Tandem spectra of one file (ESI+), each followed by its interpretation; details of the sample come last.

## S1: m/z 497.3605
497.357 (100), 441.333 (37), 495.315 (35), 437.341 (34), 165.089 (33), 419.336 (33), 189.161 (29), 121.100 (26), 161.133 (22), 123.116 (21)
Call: Tentative composition C32H49O4+. RT 6.4 min.

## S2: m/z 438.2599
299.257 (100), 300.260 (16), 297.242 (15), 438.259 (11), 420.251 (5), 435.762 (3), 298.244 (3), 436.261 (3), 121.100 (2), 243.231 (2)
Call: Composition C20H41NO7P+; not identified further. Class: Glycerophospholipids. A better scan would help confirm this. Estimated probability 0.94. RT 6.4 min.
Assigned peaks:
297.242 = C18H33O3+
299.257 = C18H35O3+
420.251 = C20H39NO6P+ (H2O lost)
438.259 = precursor

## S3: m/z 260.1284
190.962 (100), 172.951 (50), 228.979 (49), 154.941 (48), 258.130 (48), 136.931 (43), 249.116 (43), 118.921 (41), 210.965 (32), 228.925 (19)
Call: Likely inorganic or metal-containing ion. A better scan would help confirm this. Estimated probability 0.78. RT 6.7 min.

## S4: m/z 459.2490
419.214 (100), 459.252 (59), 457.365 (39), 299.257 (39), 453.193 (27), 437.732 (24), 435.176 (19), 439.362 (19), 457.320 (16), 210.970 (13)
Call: No annotation. RT 6.7 min.

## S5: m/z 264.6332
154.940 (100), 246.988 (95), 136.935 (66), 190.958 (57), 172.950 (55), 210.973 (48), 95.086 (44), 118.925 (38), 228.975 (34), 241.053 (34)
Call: Likely inorganic or metal-containing ion. A better scan would help confirm this. Estimated probability 0.72. RT 7.2 min.

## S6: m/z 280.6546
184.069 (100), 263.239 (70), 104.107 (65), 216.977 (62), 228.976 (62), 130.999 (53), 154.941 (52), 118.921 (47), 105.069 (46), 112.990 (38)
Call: Likely inorganic or metal-containing ion. A better scan would help confirm this. Estimated probability 0.74. RT 7.5 min.

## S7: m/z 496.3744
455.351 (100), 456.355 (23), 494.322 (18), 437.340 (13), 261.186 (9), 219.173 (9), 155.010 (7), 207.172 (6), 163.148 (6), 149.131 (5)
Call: Small ions: 163.148 C12H19+, 149.131 C11H17+. RT 7.7 min.

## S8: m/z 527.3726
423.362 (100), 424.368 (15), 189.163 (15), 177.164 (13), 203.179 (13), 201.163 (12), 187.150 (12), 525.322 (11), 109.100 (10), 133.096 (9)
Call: Tentative composition C33H51O5+. Estimated probability 0.87. RT 7.8 min.
Assigned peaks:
109.100 = C8H13+
177.164 = C13H21+
189.163 = C14H21+
201.163 = C15H21+
203.179 = C15H23+
423.362 = C30H47O+
Candidates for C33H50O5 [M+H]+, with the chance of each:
CC1(C)CCC2(COC(=O)CC(=O)O)CCC3(C)C(=CCC4C5(C)CCC(=O)C(C)(C)C5CCC43C)C2C1 (0.14)
other (0.86)

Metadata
Organism: Mus musculus
MS platform: maXis
Preparation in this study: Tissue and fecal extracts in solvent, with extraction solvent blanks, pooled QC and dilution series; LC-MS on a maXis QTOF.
Treatment: Streptococcus with saline
Material: feces
Dataset: CalTech murine model autism study
